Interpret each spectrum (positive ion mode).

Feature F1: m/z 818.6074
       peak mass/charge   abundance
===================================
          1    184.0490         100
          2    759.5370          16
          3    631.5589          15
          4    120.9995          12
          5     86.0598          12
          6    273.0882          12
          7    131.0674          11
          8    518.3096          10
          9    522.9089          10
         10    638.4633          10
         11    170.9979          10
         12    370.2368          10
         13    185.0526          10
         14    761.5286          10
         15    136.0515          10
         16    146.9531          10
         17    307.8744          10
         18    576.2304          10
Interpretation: Precursor loses C3H9N to 759.5370. No confident formula. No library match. Observed at 5.6 min.

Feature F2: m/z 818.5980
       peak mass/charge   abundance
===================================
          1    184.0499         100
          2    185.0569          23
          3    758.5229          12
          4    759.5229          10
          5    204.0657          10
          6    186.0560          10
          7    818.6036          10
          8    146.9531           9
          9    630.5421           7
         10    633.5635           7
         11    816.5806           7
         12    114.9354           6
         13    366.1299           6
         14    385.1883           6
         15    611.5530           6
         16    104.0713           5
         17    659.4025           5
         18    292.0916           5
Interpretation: Precursor loses C3H9N to 759.5229. No confident formula. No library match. Observed at 6.1 min.

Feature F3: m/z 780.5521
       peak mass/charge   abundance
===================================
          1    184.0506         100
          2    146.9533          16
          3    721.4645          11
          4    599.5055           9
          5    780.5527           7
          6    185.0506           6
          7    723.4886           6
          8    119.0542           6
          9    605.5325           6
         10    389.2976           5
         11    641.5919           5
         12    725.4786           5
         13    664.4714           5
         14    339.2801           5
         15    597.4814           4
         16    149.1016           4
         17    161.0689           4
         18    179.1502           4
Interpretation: Tentatively the lipid PC 36:5 (C44H79NO8P, [M]+). (p = 0.56). Observed at 6.0 min.
Peaks: m/z 780.5527 C44H79NO8P+ precursor; m/z 664.4714 C38H67NO6P+; m/z 599.5055 C39H67O4+

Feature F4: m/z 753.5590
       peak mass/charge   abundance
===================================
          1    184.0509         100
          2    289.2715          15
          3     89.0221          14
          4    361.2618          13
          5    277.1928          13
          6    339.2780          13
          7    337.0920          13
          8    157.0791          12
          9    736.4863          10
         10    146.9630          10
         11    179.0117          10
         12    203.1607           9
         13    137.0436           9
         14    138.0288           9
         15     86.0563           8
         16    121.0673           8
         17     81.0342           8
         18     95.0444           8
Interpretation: No confident formula. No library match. Observed at 5.6 min.

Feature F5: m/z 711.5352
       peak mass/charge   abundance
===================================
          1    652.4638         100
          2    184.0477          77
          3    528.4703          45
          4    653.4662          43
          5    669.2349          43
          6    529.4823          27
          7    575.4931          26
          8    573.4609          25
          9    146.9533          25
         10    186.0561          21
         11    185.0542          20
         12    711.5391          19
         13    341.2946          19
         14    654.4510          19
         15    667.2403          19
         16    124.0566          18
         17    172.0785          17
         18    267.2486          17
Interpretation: Precursor loses C3H9N to 652.4638. No confident formula. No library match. Observed at 6.5 min.

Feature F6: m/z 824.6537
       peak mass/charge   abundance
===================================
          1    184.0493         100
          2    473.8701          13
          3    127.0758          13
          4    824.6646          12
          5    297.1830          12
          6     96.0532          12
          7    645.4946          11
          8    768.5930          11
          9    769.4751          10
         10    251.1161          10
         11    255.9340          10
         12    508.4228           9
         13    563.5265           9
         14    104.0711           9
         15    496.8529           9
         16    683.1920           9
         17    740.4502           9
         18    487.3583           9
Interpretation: Precursor loses C4H8 to 768.5930. No confident formula. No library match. Observed at 5.5 min.

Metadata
Mass spectrometer: maXis
Preparation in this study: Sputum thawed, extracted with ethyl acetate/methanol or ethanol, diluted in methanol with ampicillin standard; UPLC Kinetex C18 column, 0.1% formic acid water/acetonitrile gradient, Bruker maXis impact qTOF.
Run type: pooled QC
Method: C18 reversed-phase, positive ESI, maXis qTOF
Study: Cross Sectional CF Sputum Samples
